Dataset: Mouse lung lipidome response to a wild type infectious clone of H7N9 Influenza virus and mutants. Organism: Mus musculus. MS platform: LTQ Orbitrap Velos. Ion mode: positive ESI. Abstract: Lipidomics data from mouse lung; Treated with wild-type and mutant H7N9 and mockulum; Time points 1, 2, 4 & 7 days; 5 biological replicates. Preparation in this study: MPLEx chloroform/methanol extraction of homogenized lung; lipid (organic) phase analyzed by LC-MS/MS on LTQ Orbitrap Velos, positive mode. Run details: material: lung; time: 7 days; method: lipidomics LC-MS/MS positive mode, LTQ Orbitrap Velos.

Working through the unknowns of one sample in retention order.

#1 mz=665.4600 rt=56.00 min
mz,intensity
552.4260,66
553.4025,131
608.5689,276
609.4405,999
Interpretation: Tentatively Tris(2,4-di-tert-butylphenyl)phosphate, CC(C)(C)c1ccc(OP(=O)(Oc2ccc(C(C)(C)C)cc2C(C)(C)C)Oc2ccc(C(C)(C)C)cc2C(C)(C)C)c(C(C)(C)C)c1 (C42H63O4P, [M+H]+). The selected precursor is its M+2 isotope peak.

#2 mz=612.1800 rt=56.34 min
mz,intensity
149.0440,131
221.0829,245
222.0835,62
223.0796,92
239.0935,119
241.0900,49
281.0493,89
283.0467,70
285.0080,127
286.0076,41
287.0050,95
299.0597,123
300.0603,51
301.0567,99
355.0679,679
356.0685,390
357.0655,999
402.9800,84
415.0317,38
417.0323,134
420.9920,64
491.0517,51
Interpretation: Reads as siloxane background ion. A better scan would help confirm this.

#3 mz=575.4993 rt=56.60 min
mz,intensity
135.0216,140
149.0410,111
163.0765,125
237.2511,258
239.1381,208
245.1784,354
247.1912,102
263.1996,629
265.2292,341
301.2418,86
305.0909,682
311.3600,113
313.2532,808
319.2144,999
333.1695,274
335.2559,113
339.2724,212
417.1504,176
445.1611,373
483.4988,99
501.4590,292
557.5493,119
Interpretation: The ion is C37H67O4+. A better scan would help confirm this. Some main peaks are unassigned, so the spectrum may be mixed.

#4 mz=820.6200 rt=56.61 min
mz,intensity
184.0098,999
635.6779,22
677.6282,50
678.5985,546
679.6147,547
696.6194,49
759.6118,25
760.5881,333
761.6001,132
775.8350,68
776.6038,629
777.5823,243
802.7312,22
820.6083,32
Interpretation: Best ion formula, uncertain: C48H87NO7P+. A better scan would help confirm this.

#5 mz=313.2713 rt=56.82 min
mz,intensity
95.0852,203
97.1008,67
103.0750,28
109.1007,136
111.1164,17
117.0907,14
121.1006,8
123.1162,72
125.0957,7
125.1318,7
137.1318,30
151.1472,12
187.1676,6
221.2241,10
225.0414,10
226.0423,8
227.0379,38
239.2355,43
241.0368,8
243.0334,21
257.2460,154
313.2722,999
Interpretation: Likely the lipid MG 16:0 (C19H38O4, [M+H-H2O]+).
Peak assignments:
  95.0852: C7H11+
  97.1008: C7H13+
  103.0750: C5H11O2+
  109.1007: C8H13+
  111.1164: C8H15+
  117.0907: C6H13O2+
  123.1162: C9H15+
  137.1318: C10H17+
  151.1472: C11H19+
  239.2355: C16H31O+ (C3H6O2 lost)
  257.2460: C16H33O2+ (C3H4O lost)
  313.2722: precursor

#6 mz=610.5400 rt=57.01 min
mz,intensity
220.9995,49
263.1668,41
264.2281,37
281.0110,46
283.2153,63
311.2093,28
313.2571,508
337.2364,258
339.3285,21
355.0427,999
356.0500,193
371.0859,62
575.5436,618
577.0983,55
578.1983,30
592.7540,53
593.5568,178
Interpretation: Best ion formula, uncertain: C37H72NO5+. A better scan would help confirm this. Some main peaks are unassigned, so the spectrum may be mixed.

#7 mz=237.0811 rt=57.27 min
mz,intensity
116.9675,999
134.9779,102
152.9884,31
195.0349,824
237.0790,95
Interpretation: Likely calcium adduct ion: CaC8H21O3S+.

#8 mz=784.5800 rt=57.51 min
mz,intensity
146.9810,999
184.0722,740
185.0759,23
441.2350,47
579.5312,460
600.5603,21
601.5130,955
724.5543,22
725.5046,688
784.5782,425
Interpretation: Best ion formula, uncertain: C42H84NNaO8P+. Class: Glycerophospholipids.
Peak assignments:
  146.9810: C2H5NaO4P+
  441.2350: C21H39NaO6P+
  601.5130: C37H70NaO4+
  725.5046: C39H75NaO8P+ (C3H9N lost)
  784.5782: precursor

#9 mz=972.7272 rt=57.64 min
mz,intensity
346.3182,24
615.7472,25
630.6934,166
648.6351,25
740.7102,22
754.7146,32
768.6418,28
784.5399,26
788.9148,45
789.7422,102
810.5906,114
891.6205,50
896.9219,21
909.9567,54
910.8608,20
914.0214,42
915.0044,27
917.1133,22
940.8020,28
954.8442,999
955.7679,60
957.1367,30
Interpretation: Best ion formula, uncertain: C54H102NO13+. A better scan would help confirm this.

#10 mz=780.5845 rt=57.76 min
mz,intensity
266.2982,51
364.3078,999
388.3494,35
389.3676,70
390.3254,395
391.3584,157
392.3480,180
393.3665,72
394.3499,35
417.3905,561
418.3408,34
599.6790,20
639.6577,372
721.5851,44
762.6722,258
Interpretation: Likely the lipid PE 40:3 (C45H84NO8P, [M+H-H2O]+).
Peak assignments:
  417.3905: C25H53O4+
  721.5851: C44H82O5P+ (CHNO2 lost)

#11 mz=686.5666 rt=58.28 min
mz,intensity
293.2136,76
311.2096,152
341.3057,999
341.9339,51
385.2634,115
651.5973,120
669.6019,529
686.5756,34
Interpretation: Best ion formula, uncertain: C43H76NO5+.
Peak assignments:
  341.3057: C24H39N+•
  686.5756: precursor

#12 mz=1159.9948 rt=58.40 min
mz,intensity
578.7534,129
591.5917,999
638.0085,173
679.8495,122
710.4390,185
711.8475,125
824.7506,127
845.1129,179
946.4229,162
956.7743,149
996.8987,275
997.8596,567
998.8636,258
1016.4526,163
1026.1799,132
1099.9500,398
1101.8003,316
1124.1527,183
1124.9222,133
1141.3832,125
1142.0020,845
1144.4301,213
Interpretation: Best ion formula, uncertain: C70H136NaO10+. Another ion of the same compound would help confirm this.

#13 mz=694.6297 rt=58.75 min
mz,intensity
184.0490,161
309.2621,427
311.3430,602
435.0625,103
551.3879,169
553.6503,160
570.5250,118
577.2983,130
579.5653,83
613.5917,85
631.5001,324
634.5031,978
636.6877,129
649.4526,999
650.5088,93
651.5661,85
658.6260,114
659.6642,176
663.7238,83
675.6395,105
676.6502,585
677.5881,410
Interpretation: Best ion formula, uncertain: C43H84NO5+. A better scan would help confirm this. Some main peaks are unassigned, so the spectrum may be mixed.

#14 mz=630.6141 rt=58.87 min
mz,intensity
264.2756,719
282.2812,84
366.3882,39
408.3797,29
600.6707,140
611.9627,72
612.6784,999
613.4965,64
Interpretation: The ion is C42H80NO2+. A better scan would help confirm this. Some main peaks are unassigned, so the spectrum may be mixed.

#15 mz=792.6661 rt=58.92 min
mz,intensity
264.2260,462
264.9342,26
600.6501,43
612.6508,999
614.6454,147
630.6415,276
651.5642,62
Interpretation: Likely the lipid HexCer 42:2;O2 (C48H91NO8, [M+H-H2O]+). A better scan would help confirm this.

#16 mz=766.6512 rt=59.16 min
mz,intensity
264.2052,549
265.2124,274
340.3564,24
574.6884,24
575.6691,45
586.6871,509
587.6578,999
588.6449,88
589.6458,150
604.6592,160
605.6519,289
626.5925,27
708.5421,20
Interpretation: The ion is C46H88NO7+. A better scan would help confirm this.

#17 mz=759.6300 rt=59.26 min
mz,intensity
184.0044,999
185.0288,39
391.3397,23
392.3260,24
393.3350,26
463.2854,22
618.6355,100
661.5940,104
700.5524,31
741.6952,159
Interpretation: Best ion formula, uncertain: C43H88N2O6P+. A better scan would help confirm this.

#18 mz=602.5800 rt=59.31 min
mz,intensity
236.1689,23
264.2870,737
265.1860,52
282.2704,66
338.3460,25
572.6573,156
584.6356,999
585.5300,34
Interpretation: The ion is C40H76NO2+. A better scan would help confirm this. Some main peaks are unassigned, so the spectrum may be mixed.

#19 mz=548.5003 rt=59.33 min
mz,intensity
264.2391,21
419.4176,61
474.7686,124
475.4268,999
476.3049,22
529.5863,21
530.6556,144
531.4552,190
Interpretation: The ion is C35H66NO3+. A better scan would help confirm this. Some main peaks are unassigned, so the spectrum may be mixed.

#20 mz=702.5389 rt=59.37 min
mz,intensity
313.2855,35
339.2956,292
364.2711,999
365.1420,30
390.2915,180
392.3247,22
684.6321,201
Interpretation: Best ion formula, uncertain: C39H77NO7P+.

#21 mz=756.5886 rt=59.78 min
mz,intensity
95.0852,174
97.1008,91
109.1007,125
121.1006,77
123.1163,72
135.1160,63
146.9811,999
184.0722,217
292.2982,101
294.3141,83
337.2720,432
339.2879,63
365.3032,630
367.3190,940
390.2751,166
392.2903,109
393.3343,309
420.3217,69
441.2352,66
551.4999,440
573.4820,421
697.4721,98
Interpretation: Best ion formula, uncertain: C43H83NO7P+.
Peak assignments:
  95.0852: C7H11+
  97.1008: C7H13+
  109.1007: C8H13+
  121.1006: C9H13+
  123.1163: C9H15+
  135.1160: C10H15+
  184.0722: C5H15NO4P+
  292.2982: C20H38N+
  294.3141: C20H40N+
  337.2720: C21H37O3+
  339.2879: C21H39O3+
  365.3032: C23H41O3+
  367.3190: C23H43O3+
  390.2751: C20H41NO4P+
  392.2903: C20H43NO4P+
  393.3343: C25H45O3+
  420.3217: C22H47NO4P+
  551.4999: C35H67O4+

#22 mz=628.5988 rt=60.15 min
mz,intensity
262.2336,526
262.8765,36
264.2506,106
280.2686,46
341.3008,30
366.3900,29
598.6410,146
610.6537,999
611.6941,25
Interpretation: The ion is C42H78NO2+. A better scan would help confirm this. Some main peaks are unassigned, so the spectrum may be mixed.
